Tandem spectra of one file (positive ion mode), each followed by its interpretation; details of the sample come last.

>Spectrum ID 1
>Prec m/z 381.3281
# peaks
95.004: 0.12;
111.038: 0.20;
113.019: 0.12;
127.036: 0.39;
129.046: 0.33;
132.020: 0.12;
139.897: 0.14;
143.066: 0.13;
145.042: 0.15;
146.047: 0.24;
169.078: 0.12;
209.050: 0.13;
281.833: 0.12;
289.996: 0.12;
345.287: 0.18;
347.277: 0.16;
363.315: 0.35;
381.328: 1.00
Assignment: Unassigned. tR 9.9 min.

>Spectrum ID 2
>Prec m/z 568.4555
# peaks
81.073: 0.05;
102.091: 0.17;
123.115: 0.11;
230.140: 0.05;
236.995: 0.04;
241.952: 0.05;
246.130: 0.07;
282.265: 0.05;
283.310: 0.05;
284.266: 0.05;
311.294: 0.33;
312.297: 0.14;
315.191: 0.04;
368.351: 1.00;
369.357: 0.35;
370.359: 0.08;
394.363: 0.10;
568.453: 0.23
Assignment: Likely formula C33H61NO6 ([M+H]+, ion C33H62NO6+). A better scan would help confirm this. (p = 0.82). tR 10.4 min.
Possible structures for C33H61NO6 [M+H]+ (probability): CCCCCCCCCCCCCCCCCC(=O)OCCN1C(C)(C)CC(OC(=O)CCC(=O)O)CC1(C)C (in silico), p=0.18; none of these, p=0.82

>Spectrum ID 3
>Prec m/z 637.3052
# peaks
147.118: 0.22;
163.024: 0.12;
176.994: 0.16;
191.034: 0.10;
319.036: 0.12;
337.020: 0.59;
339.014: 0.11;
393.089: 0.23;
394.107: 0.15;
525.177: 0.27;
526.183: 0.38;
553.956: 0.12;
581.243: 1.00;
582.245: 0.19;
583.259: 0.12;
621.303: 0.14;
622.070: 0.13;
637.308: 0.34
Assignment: Precursor loses C4H8 to 581.243. Ion formula probably C23H46N6NaO13+. A better scan would help confirm this. tR 11.0 min.

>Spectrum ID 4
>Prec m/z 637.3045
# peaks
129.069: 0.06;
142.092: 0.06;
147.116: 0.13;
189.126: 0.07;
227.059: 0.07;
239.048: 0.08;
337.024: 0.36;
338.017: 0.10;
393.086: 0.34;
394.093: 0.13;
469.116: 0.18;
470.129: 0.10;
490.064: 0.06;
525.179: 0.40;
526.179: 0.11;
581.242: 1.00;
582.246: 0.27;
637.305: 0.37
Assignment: Precursor loses C4H8 to 581.242. Ion formula probably C23H46N6NaO13+. A better scan would help confirm this. (p = 0.57). tR 11.0 min.

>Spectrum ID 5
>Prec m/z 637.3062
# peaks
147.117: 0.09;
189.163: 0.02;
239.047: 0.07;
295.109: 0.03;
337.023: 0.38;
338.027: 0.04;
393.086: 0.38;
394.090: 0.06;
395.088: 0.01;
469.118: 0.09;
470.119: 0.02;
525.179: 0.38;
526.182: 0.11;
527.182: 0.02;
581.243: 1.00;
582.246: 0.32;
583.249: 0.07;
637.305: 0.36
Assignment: Precursor loses C4H8 to 581.243. Fragments: 581.243 C29H43O8P2+, 525.179 C25H35O8P2+. Ion formula probably C33H51O8P2+. (p = 0.58). tR 11.1 min.
Possible structures for C33H50O8P2 [M+H]+ (probability): CC(C)(C)c1ccc(OP2(=O)OCC3(CO2)COP(=O)(Oc2ccc(C(C)(C)C)cc2C(C)(C)C)OC3)c(C(C)(C)C)c1, p=0.47; none of these, p=0.53

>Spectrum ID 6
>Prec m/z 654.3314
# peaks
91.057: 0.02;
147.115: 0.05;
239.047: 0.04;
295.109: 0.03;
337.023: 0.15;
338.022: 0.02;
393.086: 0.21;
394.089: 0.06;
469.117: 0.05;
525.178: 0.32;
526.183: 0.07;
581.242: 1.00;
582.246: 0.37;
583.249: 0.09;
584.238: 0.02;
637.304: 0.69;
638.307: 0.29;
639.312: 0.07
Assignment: Precursor loses NH3 to 637.304. Ion formula probably C33H54NO8P2+. This spectrum alone may not be enough to confirm it. (p = 0.61). tR 11.1 min.
Possible structures for C33H50O8P2 [M+NH4]+ (probability): CC(C)(C)c1ccc(OP2(=O)OCC3(CO2)COP(=O)(Oc2ccc(C(C)(C)C)cc2C(C)(C)C)OC3)c(C(C)(C)C)c1, p=0.30; none of these, p=0.70

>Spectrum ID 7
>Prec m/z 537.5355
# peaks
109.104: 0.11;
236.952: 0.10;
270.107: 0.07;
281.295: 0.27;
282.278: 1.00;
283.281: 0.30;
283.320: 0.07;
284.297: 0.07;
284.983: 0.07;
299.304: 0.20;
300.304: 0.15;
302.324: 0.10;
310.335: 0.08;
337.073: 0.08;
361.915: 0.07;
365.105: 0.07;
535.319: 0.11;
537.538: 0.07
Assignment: Fragments: 299.304 C18H39N2O+, 282.278 C18H36NO+, 281.295 C18H37N2+. Ion formula probably C34H69N2O2+. (p = 0.61). tR 12.5 min.
Possible structures for C34H68N2O2 [M+H]+ (probability): N-[2-(hexadecanoylamino)ethyl]hexadecanamide, CCCCCCCCCCCCCCCC(=O)NCCNC(=O)CCCCCCCCCCCCCCC, p=0.39; none of these, p=0.61

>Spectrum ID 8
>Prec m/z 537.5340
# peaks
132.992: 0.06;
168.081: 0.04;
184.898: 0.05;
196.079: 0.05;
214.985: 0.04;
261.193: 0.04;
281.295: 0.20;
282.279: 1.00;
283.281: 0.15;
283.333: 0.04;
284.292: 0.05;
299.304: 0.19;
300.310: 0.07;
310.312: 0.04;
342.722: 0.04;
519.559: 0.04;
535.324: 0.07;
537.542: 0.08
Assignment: Likely formula C34H68N2O2 ([M+H]+, ion C34H69N2O2+). A better scan would help confirm this. (p = 0.74). tR 12.6 min.
Possible structures for C34H68N2O2 [M+H]+ (probability): N-[2-(hexadecanoylamino)ethyl]hexadecanamide, CCCCCCCCCCCCCCCC(=O)NCCNC(=O)CCCCCCCCCCCCCCC, p=0.18; 2-hexyl-N-[2-(2-hexyldecanoylamino)ethyl]decanamide, CCCCCCCCC(CCCCCC)C(=O)NCCNC(=O)C(CCCCCC)CCCCCCCC, p=0.03; none of these, p=0.79

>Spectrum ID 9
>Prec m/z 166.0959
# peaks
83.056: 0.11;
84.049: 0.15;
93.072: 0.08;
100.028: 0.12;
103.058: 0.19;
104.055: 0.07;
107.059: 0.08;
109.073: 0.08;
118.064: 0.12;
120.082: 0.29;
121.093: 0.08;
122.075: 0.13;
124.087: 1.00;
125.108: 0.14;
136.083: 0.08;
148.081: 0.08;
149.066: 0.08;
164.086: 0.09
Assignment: Low-mass fragments fit 118.064 C8H8N+. tR 13.8 min.

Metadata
Species: Solanum tuberosum
Acquired on: maXis Impact
Sample metadata: flesh color: Red; strain: Mountain Rose; material: potato tuber; treatment: raw (unprocessed); method: C18 reversed-phase, positive polarity, maXis Impact
Dataset: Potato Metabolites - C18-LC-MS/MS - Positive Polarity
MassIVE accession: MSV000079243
